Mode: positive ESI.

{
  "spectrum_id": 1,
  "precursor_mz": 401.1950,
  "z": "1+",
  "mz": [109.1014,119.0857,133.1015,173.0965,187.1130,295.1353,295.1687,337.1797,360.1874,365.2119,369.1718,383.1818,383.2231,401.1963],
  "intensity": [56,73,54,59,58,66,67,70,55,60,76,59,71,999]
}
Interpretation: Ion formula probably C23H29O6+. A better scan would help confirm this. RT = 9.0 min.
Peaks: 109.1014 = C8H13+; 119.0857 = C9H11+; 133.1015 = C10H13+; 295.1687 = C20H23O2+; 337.1797 = C22H25O3+ (CH2O2 + H2O lost); 401.1963 = C23H29O6+ (precursor)

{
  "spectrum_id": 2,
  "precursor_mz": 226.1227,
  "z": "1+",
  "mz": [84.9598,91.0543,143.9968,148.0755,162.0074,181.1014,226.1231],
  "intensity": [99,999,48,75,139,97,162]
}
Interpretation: Ion formula probably C15H16NO+. RT = 9.0 min.
Peaks: 91.0543 = C7H7+; 148.0755 = C9H10NO+ (C6H6 lost); 181.1014 = C14H13+ (CH3NO lost); 226.1231 = C15H16NO+ (precursor)

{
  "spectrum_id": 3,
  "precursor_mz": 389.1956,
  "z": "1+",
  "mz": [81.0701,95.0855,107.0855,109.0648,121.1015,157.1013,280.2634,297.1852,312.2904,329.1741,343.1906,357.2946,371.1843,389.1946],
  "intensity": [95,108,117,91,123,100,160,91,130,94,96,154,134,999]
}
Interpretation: Ion formula probably C22H29O6+. RT = 9.1 min.
Peaks: 81.0701 = C6H9+; 95.0855 = C7H11+; 107.0855 = C8H11+; 109.0648 = C7H9O+; 121.1015 = C9H13+; 297.1852 = C20H25O2+ (C2H4O4 lost); 329.1741 = C20H25O4+ (C2H4O2 lost); 343.1906 = C21H27O4+ (CH2O2 lost); 389.1946 = C22H29O6+ (precursor)

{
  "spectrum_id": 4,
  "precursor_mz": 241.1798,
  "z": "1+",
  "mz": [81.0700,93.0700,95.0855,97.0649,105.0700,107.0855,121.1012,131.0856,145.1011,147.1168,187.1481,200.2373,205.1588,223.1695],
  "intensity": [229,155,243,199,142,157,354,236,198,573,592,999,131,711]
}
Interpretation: The ion is C14H25O3+. RT = 9.1 min.
Peaks: 81.0700 = C6H9+; 93.0700 = C7H9+; 95.0855 = C7H11+; 97.0649 = C6H9O+; 105.0700 = C8H9+; 107.0855 = C8H11+; 121.1012 = C9H13+; 131.0856 = C10H11+; 145.1011 = C11H13+ (C3H12O3 lost); 147.1168 = C11H15+ (C3H10O3 lost); 187.1481 = C14H19+ (3 H2O lost); 205.1588 = C14H21O+ (2 H2O lost); 223.1695 = C14H23O2+ (H2O lost)

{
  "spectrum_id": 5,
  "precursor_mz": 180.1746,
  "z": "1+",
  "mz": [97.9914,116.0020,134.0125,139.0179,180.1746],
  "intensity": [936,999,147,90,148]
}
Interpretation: The ion is C12H22N+. A better scan would help confirm this. Some main peaks are unassigned, so the spectrum may be mixed. RT = 9.2 min

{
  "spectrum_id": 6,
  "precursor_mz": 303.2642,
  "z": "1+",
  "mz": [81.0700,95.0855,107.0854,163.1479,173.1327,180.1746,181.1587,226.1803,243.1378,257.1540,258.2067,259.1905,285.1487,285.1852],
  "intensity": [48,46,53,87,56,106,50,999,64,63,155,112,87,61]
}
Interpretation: Ion formula probably C16H35N2O3+. RT = 9.2 min.
Peaks: 81.0700 = C6H9+; 95.0855 = C7H11+; 107.0854 = C8H11+; 163.1479 = C12H19+; 226.1803 = C13H24NO2+ (C3H11NO lost); 258.2067 = C14H28NO3+ (C2H7N lost)

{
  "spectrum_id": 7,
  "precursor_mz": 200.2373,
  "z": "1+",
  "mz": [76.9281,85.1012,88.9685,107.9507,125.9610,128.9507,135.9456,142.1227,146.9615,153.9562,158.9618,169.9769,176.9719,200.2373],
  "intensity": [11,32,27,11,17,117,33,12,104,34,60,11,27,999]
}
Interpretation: Ion formula probably C13H30N+. The call may need more than this one scan. RT = 9.2 min

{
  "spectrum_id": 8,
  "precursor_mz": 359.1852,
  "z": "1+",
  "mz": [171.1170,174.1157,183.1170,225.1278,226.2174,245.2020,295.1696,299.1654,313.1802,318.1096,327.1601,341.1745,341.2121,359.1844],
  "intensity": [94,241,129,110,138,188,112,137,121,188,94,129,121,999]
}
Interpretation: The ion is C21H27O5+. RT = 9.3 min.
Candidates for C21H26O5 [M+H]+, with the chance of each: COC(=O)C1=CC=CCC2(C)CC(c3ccoc3)OC(=O)C2CCC1C (0.10); COC(=O)C1=CCCC2C1(C)CCC(C)C21CC(c2ccoc2)OC1=O (0.08); none of these (0.82)
Peaks: 171.1170 = C13H15+; 183.1170 = C14H15+; 225.1278 = C16H17O+; 295.1696 = C20H23O2+ (CH2O2 + H2O lost); 313.1802 = C20H25O3+ (CH2O2 lost); 327.1601 = C20H23O4+ (CH4O lost); 341.1745 = C21H25O4+ (H2O lost); 359.1844 = C21H27O5+ (precursor)

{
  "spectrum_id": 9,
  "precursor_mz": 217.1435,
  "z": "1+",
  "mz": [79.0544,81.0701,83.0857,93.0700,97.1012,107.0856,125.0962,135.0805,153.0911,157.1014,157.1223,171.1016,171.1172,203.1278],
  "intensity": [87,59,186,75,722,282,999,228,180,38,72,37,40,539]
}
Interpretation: Likely Dimethyl azelate, COC(=O)CCCCCCCC(=O)OC (C11H20O4, [M+H]+). Likely class: Fatty Acyls. RT = 9.3 min.
Candidates for C11H20O4 [M+H]+, with the chance of each: Dimethyl azelate, COC(=O)CCCCCCCC(=O)OC (0.71); 10-Methoxy-10-oxodecanoic acid, COC(=O)CCCCCCCCC(=O)O (0.04); none of these (0.25)
Peaks: 79.0544 = C6H7+; 81.0701 = C6H9+; 83.0857 = C6H11+; 93.0700 = C7H9+; 97.1012 = C7H13+; 107.0856 = C8H11+; 125.0962 = C8H13O+ (C3H8O3 lost); 135.0805 = C9H11O+ (C2H10O3 lost); 153.0911 = C9H13O2+ (C2H8O2 lost); 157.1223 = C9H17O2+ (piece *CCCCCCCC(=O)OC); 203.1278 = C10H19O4+ (CH2 lost)

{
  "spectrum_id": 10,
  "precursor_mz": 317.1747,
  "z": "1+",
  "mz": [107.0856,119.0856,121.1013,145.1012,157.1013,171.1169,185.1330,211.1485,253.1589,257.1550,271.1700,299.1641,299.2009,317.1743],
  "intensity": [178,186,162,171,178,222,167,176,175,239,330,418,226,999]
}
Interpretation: Ion C19H25O4+, likely [M+H]+ of C19H24O4; structure open. RT = 9.3 min.
Peaks: 107.0856 = C8H11+; 119.0856 = C9H11+; 121.1013 = C9H13+; 145.1012 = C11H13+; 171.1169 = C13H15+; 185.1330 = C14H17+; 211.1485 = C16H19+; 253.1589 = C18H21O+ (CH2O2 + H2O lost); 271.1700 = C18H23O2+ (CH2O2 lost); 299.1641 = C19H23O3+ (H2O lost); 317.1743 = C19H25O4+ (precursor)

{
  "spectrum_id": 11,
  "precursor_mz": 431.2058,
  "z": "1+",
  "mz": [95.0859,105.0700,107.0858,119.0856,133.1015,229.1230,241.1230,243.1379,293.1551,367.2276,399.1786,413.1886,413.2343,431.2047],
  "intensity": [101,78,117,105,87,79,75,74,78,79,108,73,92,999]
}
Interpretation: Ion formula probably C24H31O7+. RT = 9.3 min.
Peaks: 95.0859 = C7H11+; 105.0700 = C8H9+; 107.0858 = C8H11+; 119.0856 = C9H11+; 133.1015 = C10H13+; 229.1230 = C15H17O2+; 241.1230 = C16H17O2+; 243.1379 = C16H19O2+; 431.2047 = C24H31O7+ (precursor)

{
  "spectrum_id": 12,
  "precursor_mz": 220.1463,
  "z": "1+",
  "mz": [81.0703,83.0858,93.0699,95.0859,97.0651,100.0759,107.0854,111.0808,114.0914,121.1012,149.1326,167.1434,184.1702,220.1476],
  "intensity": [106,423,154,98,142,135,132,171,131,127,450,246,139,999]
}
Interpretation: Ion formula probably C11H23ClNO+. RT = 9.4 min.
Peaks: 81.0703 = C6H9+; 83.0858 = C6H11+; 93.0699 = C7H9+; 95.0859 = C7H11+; 97.0651 = C6H9O+; 100.0759 = C5H10NO+; 107.0854 = C8H11+; 111.0808 = C7H11O+; 114.0914 = C6H12NO+; 184.1702 = C11H22NO+ (HCl lost); 220.1476 = C11H23ClNO+ (precursor)

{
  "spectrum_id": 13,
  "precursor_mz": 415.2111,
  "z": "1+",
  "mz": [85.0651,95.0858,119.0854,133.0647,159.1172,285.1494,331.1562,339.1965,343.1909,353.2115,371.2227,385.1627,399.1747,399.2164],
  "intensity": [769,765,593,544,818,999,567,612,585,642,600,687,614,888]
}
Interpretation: Ion formula probably C24H31O6+. RT = 9.4 min.
Peaks: 85.0651 = C5H9O+; 95.0858 = C7H11+; 119.0854 = C9H11+; 133.0647 = C9H9O+; 159.1172 = C12H15+; 285.1494 = C18H21O3+; 339.1965 = C22H27O3+ (C2H4O3 lost); 343.1909 = C21H27O4+ (C3H4O2 lost); 353.2115 = C23H29O3+ (CH2O3 lost); 371.2227 = C23H31O4+ (CO2 lost)

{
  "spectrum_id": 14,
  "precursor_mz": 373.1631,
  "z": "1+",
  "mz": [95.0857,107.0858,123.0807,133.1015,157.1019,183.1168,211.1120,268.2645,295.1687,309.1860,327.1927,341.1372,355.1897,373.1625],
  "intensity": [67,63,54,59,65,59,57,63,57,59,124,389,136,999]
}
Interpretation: Ion formula probably C19H26NaO6+. This ion alone may not settle the call. RT = 9.4 min.
Peaks: 95.0857 = C7H11+; 107.0858 = C8H11+; 123.0807 = C8H11O+; 133.1015 = C10H13+; 183.1168 = C14H15+; 211.1120 = C15H15O+; 341.1372 = C18H22NaO5+ (CH4O lost); 373.1625 = C19H26NaO6+ (precursor)

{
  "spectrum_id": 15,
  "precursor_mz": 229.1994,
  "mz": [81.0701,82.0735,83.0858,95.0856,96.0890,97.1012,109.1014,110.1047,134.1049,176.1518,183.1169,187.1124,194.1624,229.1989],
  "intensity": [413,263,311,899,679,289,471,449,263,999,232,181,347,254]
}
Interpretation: The ion is C13H26NO2+. What was isolated is the M+1 isotope of that ion. RT = 9.5 min

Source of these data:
Source given for the study: environmental samples
Acquired on: Q Exactive
Preparation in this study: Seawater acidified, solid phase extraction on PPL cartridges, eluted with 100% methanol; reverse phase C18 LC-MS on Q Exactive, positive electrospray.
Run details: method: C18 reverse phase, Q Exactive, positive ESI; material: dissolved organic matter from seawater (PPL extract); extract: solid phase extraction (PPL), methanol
Title: Lab ETNP 2017 and 2018
